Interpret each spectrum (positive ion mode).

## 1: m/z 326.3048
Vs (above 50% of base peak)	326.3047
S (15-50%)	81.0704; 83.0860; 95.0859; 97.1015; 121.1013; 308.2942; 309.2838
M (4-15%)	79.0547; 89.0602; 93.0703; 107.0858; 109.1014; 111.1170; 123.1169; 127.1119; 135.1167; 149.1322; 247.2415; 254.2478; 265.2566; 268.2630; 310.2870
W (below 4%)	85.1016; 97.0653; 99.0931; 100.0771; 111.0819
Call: The ion is C20H40NO2+. Class: Organonitrogen compounds. Observed at 5.7 min.
Peak formulas, by exact mass: m/z 79.0547 C6H7+; m/z 81.0704 C6H9+; m/z 83.0860 C6H11+; m/z 85.1016 C6H13+; m/z 93.0703 C7H9+; m/z 95.0859 C7H11+; m/z 97.0653 C6H9O+; m/z 97.1015 C7H13+; m/z 107.0858 C8H11+; m/z 109.1014 C8H13+; m/z 111.1170 C8H15+; m/z 121.1013 C9H13+; m/z 123.1169 C9H15+; m/z 127.1119 C8H15O+; m/z 135.1167 C10H15+; m/z 149.1322 C11H17+; m/z 247.2415 C18H31+ loss of C2H9NO2; m/z 254.2478 C16H32NO+ loss of C4H8O; m/z 268.2630 C17H34NO+ loss of C3H6O; m/z 308.2942 C20H38NO+ loss of H2O; m/z 326.3047 C20H40NO2+ (precursor)

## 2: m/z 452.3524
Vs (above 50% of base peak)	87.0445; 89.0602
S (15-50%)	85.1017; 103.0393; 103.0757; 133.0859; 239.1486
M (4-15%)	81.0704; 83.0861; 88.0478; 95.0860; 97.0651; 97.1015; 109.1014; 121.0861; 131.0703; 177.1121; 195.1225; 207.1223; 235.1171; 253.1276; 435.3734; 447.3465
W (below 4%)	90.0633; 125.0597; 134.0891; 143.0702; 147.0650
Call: Low-mass fragments fit 133.0859 C6H13O3+, 131.0703 C6H11O3+, 121.0861 C5H13O3+, 109.1014 C8H13+, 103.0757 C5H11O2+, 103.0393 C4H7O3+, 95.0860 C7H11+, 89.0602 C4H9O2+, 87.0445 C4H7O2+, 85.1017 C6H13+. Formula: undetermined. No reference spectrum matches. Observed at 5.7 min.

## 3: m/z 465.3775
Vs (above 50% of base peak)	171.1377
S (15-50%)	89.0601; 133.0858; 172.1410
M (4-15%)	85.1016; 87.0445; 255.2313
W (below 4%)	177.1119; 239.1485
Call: Best ion formula, uncertain: C25H53O7+. Observed at 5.7 min.
Peak formulas, by exact mass: m/z 85.1016 C6H13+; m/z 87.0445 C4H7O2+; m/z 171.1377 C10H19O2+; m/z 255.2313 C16H31O2+

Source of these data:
Source given for the study: environmental samples
Instrument: Q Exactive
Preparation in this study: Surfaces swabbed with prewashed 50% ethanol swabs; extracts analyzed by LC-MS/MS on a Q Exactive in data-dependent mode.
Sample: extract: 50% ethanol swab; material: surface swab; setting: roommates apartment
Title: MS Human Habitat Group 4
Tags: Room, floor, furniture, environment
